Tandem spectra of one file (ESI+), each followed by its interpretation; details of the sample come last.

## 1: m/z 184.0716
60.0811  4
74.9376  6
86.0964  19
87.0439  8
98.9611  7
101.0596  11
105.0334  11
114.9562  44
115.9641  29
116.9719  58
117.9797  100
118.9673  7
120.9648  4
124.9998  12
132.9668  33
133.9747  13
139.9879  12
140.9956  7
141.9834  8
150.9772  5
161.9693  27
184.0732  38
No confident match or formula. Retention time: 338 s.

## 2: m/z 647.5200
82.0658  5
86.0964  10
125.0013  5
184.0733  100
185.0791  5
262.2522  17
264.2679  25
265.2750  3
No confident match or formula. Retention time: 296 s.

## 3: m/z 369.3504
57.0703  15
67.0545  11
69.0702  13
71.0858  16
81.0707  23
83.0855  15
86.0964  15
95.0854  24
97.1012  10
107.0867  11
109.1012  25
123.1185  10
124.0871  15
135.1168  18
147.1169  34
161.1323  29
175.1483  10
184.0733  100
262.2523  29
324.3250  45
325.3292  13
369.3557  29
Not annotated. Retention time: 318 s.

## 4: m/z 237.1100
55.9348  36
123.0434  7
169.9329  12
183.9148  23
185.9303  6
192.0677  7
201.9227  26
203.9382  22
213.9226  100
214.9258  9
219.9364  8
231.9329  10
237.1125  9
Reads as inorganic or metal-containing ion. Confidence 0.80. Retention time: 176 s.

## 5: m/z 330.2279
57.0707  18 [C4H9+]
61.0775  3
71.0859  8 [C5H11+]
76.0761  9 [C3H10NO+]
81.0707  15 [C6H9+]
83.0862  4 [C6H11+]
85.1019  4 [C6H13+]
95.0862  6 [C7H11+]
109.1020  4 [C8H13+]
116.1069  100 [C6H14NO+]
117.1113  4
123.1182  31
140.0601  4
207.1263  6
274.9079  4
308.9010  5
313.2766  14
330.2262  36 [C17H32NO5+ (precursor)]
Tentative composition C17H32NO5+. Confidence 0.78. Retention time: 118 s.

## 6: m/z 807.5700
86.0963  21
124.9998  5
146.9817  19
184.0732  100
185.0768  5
Tentative composition C44H82NNaO8P+. Likely class: Glycerophospholipids. What was isolated is the M+1 isotope of that ion. Confidence 0.83. Retention time: 364 s.

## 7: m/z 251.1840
57.0343  6 [C3H5O+]
57.0705  6 [C4H9+]
59.0495  100 [C3H7O+]
81.0705  6 [C6H9+]
84.9603  6
117.0924  21
144.0375  5
145.0513  5
193.0852  10
203.9390  6
205.9379  9
209.9458  6
210.9475  5
211.9296  16
227.9566  13
228.9528  6
245.7308  4
Ion C12H27O5+, likely [M+H]+ of C12H26O5; structure open. Likely class: Organooxygen compounds. This scan alone may not settle the call. Confidence 0.89. Retention time: 147 s.
Possible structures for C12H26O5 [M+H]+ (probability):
  Tetrapropylene glycol, CC(O)COC(C)COC(C)COC(C)CO 43%
  CC(O)COCC(C)OC(C)COCC(C)O 6%
  1-[2-[2-(2-hydroxypropoxy)propoxy]propoxy]propan-2-ol, CC(O)COCC(C)OCC(C)OCC(C)O 5%
  3-[3-[3-(3-hydroxypropoxy)propoxy]propoxy]propan-1-ol, OCCCOCCCOCCCOCCCO 3%
  something else 43%

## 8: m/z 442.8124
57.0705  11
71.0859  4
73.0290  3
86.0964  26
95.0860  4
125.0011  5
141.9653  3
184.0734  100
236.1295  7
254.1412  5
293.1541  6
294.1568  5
Not annotated. Retention time: 311 s.

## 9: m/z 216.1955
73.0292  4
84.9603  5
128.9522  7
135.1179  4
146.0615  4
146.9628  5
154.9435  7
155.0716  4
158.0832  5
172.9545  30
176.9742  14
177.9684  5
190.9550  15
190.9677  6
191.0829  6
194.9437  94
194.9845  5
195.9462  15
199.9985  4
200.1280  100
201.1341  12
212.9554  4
Tentative composition C12H26NO2+. Much of the strong signal is not assigned to this ion. Retention time: 26 s.

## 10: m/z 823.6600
86.0964  21 [C5H12N+]
124.9999  4
146.9817  11 [C2H5NaO4P+]
184.0733  100
185.0769  7
Tentative composition C46H93N2NaO6P+. Confidence 0.58. Retention time: 352 s.

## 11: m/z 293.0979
58.0658  6 [C3H8N+]
80.0746  3
84.9604  4
132.0655  63 [C5H10NO3+]
160.0601  100 [C6H10NO4+]
161.0651  4
216.8312  4
232.9298  7
253.9173  4
293.0995  14 [C10H17N2O8+ (precursor)]
Likely EDTA, O=C(O)CN(CCN(CC(=O)O)CC(=O)O)CC(=O)O or a close isomer (C10H16N2O8, [M+H]+). Likely class: Carboxylic acids and derivatives. Confidence 0.79. Retention time: 72 s.
Possible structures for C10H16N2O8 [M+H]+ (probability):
  EDTA, O=C(O)CN(CCN(CC(=O)O)CC(=O)O)CC(=O)O 44%
  something else 56%

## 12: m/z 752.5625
67.0549  5 [C5H7+]
69.0703  3
79.0550  4 [C6H7+]
81.0706  6 [C6H9+]
86.0963  21 [C5H12N+]
91.0545  4
93.0705  5 [C7H9+]
95.0863  5 [C7H11+]
119.0866  4
121.1018  4
125.0010  7
146.9820  11
184.0733  100 [C5H15NO4P+]
361.2733  9 [C23H37O3+]
392.2980  4
570.5342  6
Tentative composition C43H79NO7P+. This scan alone may not settle the call. Confidence 0.56. Retention time: 304 s.

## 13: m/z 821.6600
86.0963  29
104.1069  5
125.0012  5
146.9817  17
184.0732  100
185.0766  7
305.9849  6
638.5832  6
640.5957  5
Not annotated. Retention time: 309 s.

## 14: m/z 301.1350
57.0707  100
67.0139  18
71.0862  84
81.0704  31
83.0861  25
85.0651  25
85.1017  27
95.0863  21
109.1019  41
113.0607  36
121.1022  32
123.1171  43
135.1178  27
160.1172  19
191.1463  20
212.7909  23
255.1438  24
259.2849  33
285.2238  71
No annotation. Retention time: 319 s.

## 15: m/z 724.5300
57.0343  28 [C3H5O+]
59.0495  86 [C3H7O+]
67.0550  23 [C5H7+]
79.0549  11 [C6H7+]
81.0704  22 [C6H9+]
86.0964  53 [C5H12N+]
87.0440  100 [C4H7O2+]
91.0546  15 [C7H7+]
93.0706  18 [C7H9+]
95.0862  23 [C7H11+]
109.1022  7
117.0919  17 [C6H13O2+]
119.0866  8
146.9817  50
203.1809  9
361.2733  52 [C23H37O3+]
362.2818  10 [C19H41NO3P+]
364.2675  33
542.4915  52 [C36H64NO2+]
543.5000  8
666.4955  32 [C39H71O6P+•]
667.4945  8
Tentative composition C41H75NO7P+. Likely class: Glycerophospholipids. This scan alone may not settle the call. Confidence 0.81. Retention time: 360 s.

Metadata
Mass spectrometer: Q Exactive
Study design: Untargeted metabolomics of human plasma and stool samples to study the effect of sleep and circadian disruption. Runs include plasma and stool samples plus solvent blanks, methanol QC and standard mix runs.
Run type: blank
Method: C18 RP-UHPLC, positive mode, Q Exactive
Study: ONR HumanStudy
